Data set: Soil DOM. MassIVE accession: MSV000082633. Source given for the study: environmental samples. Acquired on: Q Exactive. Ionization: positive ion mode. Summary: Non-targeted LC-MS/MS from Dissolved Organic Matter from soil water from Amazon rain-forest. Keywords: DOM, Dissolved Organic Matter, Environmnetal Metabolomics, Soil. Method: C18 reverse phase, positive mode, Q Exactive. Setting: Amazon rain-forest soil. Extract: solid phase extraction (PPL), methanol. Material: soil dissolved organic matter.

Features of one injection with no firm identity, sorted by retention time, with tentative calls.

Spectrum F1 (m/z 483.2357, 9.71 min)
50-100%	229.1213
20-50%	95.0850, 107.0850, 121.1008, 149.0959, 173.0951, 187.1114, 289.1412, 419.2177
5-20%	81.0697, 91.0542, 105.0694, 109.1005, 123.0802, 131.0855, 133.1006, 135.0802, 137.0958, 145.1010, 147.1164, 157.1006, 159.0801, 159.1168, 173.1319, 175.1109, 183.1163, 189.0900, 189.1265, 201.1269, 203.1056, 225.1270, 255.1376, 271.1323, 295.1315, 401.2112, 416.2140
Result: By mass alone: 173.1319 C13H17+, 157.1006 C12H13+, 149.0959 C10H13O+, 147.1164 C11H15+, 145.1010 C11H13+, 137.0958 C9H13O+, 135.0802 C9H11O+, 133.1006 C10H13+, 131.0855 C10H11+, 123.0802 C8H11O+, 121.1008 C9H13+, 109.1005 C8H13+, 107.0850 C8H11+, 105.0694 C8H9+, 95.0850 C7H11+, 91.0542 C7H7+, 81.0697 C6H9+. No formula scored well. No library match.

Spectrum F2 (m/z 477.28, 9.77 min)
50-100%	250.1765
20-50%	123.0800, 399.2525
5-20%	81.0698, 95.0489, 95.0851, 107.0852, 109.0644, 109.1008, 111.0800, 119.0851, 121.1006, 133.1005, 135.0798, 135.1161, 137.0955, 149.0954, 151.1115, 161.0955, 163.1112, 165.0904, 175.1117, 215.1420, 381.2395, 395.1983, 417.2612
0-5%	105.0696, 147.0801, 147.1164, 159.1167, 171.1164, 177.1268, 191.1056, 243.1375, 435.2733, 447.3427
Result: By mass alone: 165.0904 C10H13O2+, 163.1112 C11H15O+, 151.1115 C10H15O+, 149.0954 C10H13O+, 137.0955 C9H13O+, 135.1161 C10H15+, 135.0798 C9H11O+, 133.1005 C10H13+, 123.0800 C8H11O+, 121.1006 C9H13+, 119.0851 C9H11+, 111.0800 C7H11O+, 109.1008 C8H13+, 109.0644 C7H9O+, 107.0852 C8H11+, 95.0851 C7H11+, 95.0489 C6H7O+, 81.0698 C6H9+. No formula scored well. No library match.

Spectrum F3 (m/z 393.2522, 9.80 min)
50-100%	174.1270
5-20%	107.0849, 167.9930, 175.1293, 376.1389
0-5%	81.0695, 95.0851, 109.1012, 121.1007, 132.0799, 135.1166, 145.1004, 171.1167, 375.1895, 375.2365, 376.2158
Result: By mass alone: 174.1270 C12H16N+, 107.0849 C8H11+. No formula scored well. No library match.

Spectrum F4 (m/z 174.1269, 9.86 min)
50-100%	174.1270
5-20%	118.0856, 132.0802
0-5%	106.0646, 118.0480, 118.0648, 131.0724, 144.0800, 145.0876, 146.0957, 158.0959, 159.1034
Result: By mass alone: 158.0959 C11H12N+, 144.0800 C10H10N+, 132.0802 C9H10N+, 118.0648 C8H8N+. No formula scored well. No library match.

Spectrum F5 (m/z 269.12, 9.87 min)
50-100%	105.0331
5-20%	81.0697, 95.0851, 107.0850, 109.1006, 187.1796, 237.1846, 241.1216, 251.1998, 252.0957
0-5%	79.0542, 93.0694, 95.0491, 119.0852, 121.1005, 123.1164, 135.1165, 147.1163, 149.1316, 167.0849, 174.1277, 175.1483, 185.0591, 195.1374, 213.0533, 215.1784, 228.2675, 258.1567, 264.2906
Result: By mass alone: 109.1006 C8H13+, 107.0850 C8H11+, 95.0851 C7H11+, 81.0697 C6H9+. No formula scored well. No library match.

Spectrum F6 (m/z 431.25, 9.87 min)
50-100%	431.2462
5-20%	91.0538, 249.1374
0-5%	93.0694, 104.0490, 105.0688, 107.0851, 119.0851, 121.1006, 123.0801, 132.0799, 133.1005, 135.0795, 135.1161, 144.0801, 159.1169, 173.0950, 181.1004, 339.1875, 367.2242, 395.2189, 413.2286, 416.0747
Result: By mass alone: 144.0801 C10H10N+, 135.1161 C10H15+, 135.0795 C9H11O+, 121.1006 C9H13+, 107.0851 C8H11+, 91.0538 C7H7+. Commonly read as 91.0538 (benzyl or tropylium), though other structures fit. No formula scored well. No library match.

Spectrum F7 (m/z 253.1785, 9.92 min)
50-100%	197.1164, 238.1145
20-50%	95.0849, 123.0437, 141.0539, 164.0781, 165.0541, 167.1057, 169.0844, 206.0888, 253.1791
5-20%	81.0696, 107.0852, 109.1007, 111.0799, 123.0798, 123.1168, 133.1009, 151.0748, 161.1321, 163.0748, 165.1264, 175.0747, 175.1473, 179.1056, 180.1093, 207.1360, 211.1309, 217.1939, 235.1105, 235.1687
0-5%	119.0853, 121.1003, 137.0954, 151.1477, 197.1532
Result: By mass alone: 165.1264 C11H17O+, 161.1321 C12H17+, 151.0748 C9H11O2+, 141.0539 C7H9O3+, 133.1009 C10H13+, 123.1168 C9H15+, 123.0798 C8H11O+, 123.0437 C7H7O2+, 111.0799 C7H11O+, 109.1007 C8H13+, 107.0852 C8H11+, 95.0849 C7H11+, 81.0696 C6H9+. No formula scored well. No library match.

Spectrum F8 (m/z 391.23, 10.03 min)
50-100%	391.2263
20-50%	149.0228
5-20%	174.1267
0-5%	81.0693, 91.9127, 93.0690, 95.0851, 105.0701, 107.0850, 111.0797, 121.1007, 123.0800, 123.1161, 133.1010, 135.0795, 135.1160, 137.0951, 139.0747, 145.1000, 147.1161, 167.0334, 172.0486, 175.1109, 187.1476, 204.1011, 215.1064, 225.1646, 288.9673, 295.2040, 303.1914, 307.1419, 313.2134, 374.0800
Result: By mass alone: 174.1267 C12H16N+, 147.1161 C11H15+, 139.0747 C8H11O2+, 137.0951 C9H13O+, 135.1160 C10H15+, 135.0795 C9H11O+, 133.1010 C10H13+, 123.1161 C9H15+, 123.0800 C8H11O+, 121.1007 C9H13+, 111.0797 C7H11O+, 107.0850 C8H11+, 95.0851 C7H11+, 93.0690 C7H9+, 81.0693 C6H9+. No formula scored well. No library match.

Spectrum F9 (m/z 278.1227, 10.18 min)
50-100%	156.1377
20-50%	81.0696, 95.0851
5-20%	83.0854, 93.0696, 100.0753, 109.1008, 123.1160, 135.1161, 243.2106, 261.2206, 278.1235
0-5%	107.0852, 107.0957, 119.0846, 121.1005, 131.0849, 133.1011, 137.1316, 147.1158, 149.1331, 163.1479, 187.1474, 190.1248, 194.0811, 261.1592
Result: By mass alone: 100.0753 C5H10NO+, 83.0854 C6H11+, 81.0696 C6H9+. No formula scored well. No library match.

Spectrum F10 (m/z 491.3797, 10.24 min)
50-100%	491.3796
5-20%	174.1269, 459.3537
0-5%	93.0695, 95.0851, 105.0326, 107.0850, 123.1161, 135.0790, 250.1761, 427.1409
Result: By mass alone: 174.1269 C12H16N+, 123.1161 C9H15+, 95.0851 C7H11+. No formula scored well. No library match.

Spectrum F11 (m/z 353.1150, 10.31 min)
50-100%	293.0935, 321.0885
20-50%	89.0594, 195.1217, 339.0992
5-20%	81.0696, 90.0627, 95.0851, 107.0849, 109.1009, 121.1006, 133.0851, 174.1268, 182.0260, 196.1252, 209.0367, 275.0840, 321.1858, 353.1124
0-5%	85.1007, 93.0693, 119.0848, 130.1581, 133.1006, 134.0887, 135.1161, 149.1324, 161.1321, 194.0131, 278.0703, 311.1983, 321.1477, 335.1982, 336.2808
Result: By mass alone: 174.1268 C12H16N+, 133.0851 C6H13O3+, 121.1006 C9H13+, 109.1009 C8H13+, 107.0849 C8H11+, 95.0851 C7H11+, 89.0594 C4H9O2+, 81.0696 C6H9+. Commonly read as 89.0594 (polyethylene glycol unit), though other structures fit. No formula scored well. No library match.

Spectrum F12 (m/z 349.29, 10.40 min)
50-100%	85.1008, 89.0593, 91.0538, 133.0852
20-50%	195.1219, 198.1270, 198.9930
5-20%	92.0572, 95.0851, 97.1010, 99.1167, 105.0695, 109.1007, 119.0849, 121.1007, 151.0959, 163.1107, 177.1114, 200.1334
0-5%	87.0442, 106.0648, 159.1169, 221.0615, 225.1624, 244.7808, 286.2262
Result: By mass alone: 133.0852 C6H13O3+, 121.1007 C9H13+, 119.0849 C9H11+, 109.1007 C8H13+, 105.0695 C8H9+, 99.1167 C7H15+, 97.1010 C7H13+, 95.0851 C7H11+, 91.0538 C7H7+, 89.0593 C4H9O2+, 85.1008 C6H13+. Commonly read as 133.0852 (polyethylene glycol unit), 91.0538 (benzyl or tropylium), 89.0593 (polyethylene glycol unit), though other structures fit. No formula scored well. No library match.

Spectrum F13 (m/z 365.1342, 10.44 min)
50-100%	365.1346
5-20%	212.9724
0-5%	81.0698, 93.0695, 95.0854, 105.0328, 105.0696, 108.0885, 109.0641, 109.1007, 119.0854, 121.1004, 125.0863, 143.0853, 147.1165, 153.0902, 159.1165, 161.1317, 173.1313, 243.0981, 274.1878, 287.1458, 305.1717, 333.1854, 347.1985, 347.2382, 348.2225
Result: By mass alone: 173.1313 C13H17+, 161.1317 C12H17+, 159.1165 C12H15+, 121.1004 C9H13+, 119.0854 C9H11+, 109.1007 C8H13+, 105.0696 C8H9+, 95.0854 C7H11+, 93.0695 C7H9+, 81.0698 C6H9+. No formula scored well. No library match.

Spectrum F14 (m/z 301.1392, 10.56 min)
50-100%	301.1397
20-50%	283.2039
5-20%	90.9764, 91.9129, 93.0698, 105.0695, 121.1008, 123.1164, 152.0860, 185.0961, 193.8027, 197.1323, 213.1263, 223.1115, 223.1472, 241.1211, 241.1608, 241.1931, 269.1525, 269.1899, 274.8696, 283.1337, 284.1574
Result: By mass alone: 123.1164 C9H15+, 121.1008 C9H13+, 105.0695 C8H9+, 93.0698 C7H9+. No formula scored well. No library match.

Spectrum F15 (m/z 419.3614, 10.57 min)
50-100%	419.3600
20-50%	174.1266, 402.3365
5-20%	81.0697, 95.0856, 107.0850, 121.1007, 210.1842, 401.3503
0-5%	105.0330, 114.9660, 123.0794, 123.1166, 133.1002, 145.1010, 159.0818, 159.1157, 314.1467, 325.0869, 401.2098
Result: By mass alone: 174.1266 C12H16N+, 159.1157 C12H15+, 145.1010 C11H13+, 133.1002 C10H13+, 123.1166 C9H15+, 121.1007 C9H13+, 107.0850 C8H11+, 95.0856 C7H11+, 81.0697 C6H9+. No formula scored well. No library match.
